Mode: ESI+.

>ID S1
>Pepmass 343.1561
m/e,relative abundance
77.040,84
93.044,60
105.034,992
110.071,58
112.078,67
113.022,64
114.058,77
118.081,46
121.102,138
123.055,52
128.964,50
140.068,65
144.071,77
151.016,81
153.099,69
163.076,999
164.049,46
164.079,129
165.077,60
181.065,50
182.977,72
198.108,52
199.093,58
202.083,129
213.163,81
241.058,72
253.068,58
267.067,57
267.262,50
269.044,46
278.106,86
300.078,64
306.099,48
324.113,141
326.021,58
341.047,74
Likely Di(propylene glycol) dibenzoate, CC(COCC(C)OC(=O)c1ccccc1)OC(=O)c1ccccc1 or a close isomer (C20H22O5, [M+H]+). Likely class: Benzene and substituted derivatives. RT 88 s.
Fragment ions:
- 105.034 = C7H5O+
- 113.022 = C5H5O3+
- 121.102 = C9H13+
- 163.076 = C10H11O2+
- 181.065 = C13H9O+
Candidates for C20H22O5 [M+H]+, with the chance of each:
- Di(propylene glycol) dibenzoate, CC(COCC(C)OC(=O)c1ccccc1)OC(=O)c1ccccc1, p=0.45
- 2-(2-benzoyloxypropoxy)propyl benzoate, CC(COC(=O)c1ccccc1)OCC(C)OC(=O)c1ccccc1, p=0.09
- 3-(2-benzoyloxypropoxy)propyl benzoate, CC(COCCCOC(=O)c1ccccc1)OC(=O)c1ccccc1, p=0.08
- 3-(3-benzoyloxypropoxy)propyl benzoate, O=C(OCCCOCCCOC(=O)c1ccccc1)c1ccccc1, p=0.06
- something else, p=0.32

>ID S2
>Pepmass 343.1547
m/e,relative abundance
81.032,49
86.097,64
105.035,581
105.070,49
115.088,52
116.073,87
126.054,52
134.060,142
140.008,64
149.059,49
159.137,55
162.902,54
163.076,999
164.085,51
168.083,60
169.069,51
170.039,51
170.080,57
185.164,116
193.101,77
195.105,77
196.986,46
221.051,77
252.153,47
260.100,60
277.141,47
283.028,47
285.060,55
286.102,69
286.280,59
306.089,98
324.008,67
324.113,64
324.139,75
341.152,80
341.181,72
Likely Di(propylene glycol) dibenzoate, CC(COCC(C)OC(=O)c1ccccc1)OC(=O)c1ccccc1 or a close isomer (C20H22O5, [M+H]+). RT 89 s.
Fragment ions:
- 105.070 = C8H9+
- 149.059 = C9H9O2+
- 163.076 = C10H11O2+
- 193.101 = C15H13+
Candidates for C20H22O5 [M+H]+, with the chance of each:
- Di(propylene glycol) dibenzoate, CC(COCC(C)OC(=O)c1ccccc1)OC(=O)c1ccccc1, p=0.44
- 2-(2-benzoyloxypropoxy)propyl benzoate, CC(COC(=O)c1ccccc1)OCC(C)OC(=O)c1ccccc1, p=0.25
- 3-(3-benzoyloxypropoxy)propyl benzoate, O=C(OCCCOCCCOC(=O)c1ccccc1)c1ccccc1, p=0.12
- something else, p=0.19

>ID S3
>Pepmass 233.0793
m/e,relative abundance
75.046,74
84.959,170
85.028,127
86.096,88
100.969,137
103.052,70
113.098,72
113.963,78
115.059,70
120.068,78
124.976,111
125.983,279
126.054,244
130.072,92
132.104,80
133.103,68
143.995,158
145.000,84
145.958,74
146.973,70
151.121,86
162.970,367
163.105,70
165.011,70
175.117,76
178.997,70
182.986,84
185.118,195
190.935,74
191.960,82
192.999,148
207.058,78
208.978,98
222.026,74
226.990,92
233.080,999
Low-mass fragments fit 85.028 C4H5O2+. Formula: undetermined. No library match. RT 89 s.

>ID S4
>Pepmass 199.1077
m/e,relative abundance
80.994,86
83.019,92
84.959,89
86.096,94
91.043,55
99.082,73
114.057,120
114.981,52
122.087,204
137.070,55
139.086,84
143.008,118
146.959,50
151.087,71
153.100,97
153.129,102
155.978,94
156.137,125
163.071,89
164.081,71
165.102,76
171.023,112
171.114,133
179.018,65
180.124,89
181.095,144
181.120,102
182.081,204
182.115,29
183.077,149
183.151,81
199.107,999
Best ion formula, uncertain: C9H15N2O3+. This scan alone may not settle the call. RT 90 s.

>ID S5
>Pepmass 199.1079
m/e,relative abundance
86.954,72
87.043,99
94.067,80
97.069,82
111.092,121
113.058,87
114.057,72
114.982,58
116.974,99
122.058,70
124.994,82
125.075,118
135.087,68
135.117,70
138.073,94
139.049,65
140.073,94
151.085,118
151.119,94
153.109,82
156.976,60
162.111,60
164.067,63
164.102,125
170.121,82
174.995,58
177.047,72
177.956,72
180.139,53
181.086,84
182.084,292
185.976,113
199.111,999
Low-mass fragments fit 135.117 C10H15+, 111.092 C6H11N2+. Formula: undetermined. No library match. RT 86 s.

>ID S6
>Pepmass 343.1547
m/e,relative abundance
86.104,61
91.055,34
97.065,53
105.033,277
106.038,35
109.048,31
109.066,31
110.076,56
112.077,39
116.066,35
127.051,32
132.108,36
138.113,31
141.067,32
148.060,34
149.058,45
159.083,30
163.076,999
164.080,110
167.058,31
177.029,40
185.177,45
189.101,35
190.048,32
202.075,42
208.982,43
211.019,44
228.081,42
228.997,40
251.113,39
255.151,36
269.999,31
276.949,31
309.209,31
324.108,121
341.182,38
Likely Di(propylene glycol) dibenzoate, CC(COCC(C)OC(=O)c1ccccc1)OC(=O)c1ccccc1 or a close isomer (C20H22O5, [M+H]+). RT 88 s.
Fragment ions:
- 97.065 = C6H9O+
- 105.033 = C7H5O+
- 163.076 = C10H11O2+
Candidates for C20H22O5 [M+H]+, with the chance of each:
- Di(propylene glycol) dibenzoate, CC(COCC(C)OC(=O)c1ccccc1)OC(=O)c1ccccc1, p=0.47
- 2-(2-benzoyloxypropoxy)propyl benzoate, CC(COC(=O)c1ccccc1)OCC(C)OC(=O)c1ccccc1, p=0.07
- 3-(3-benzoyloxypropoxy)propyl benzoate, O=C(OCCCOCCCOC(=O)c1ccccc1)c1ccccc1, p=0.05
- something else, p=0.41

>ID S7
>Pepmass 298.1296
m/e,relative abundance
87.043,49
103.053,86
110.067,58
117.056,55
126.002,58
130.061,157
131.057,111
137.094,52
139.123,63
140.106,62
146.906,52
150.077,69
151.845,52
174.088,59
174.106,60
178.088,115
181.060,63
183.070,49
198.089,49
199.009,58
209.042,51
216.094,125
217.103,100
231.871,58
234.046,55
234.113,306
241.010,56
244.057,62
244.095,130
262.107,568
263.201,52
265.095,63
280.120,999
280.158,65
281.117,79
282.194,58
Best ion formula, uncertain: C14H20NO6+. RT 87 s.

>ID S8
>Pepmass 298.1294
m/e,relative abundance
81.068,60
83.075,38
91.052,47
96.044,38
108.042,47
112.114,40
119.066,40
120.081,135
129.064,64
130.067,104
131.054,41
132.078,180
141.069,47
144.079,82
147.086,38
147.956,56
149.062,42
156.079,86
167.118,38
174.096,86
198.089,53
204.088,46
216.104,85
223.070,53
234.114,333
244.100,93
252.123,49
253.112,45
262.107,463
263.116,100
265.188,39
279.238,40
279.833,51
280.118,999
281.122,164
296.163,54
Likely formula C14H19NO6 ([M+H]+, ion C14H20NO6+). Likely class: Carboxylic acids and derivatives. This scan alone may not settle the call. RT 86 s.
Fragment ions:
- 120.081 = C8H10N+
- 141.069 = C11H9+
- 252.123 = C13H18NO4+ (CH2O2 lost)
- 262.107 = C14H16NO4+ (2 H2O lost)
- 263.116 = C14H17NO4+•
- 280.118 = C14H18NO5+ (H2O lost)
Candidates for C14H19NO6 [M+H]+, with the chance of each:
- O=C(O)C(Cc1ccccc1)NCC1(O)OCC(O)C1O, p=0.20
- O=C(O)C(Cc1ccccc1)NCC(=O)C(O)C(O)CO, p=0.09
- something else, p=0.71

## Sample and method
Species: Homo sapiens
Acquired on: maXis
Sample: treatment: antibiotic use: <1 month; clinical group: rotavirus vaccine responder; cesarean delivery: No; material: stool; extract: 90% ethanol
Project: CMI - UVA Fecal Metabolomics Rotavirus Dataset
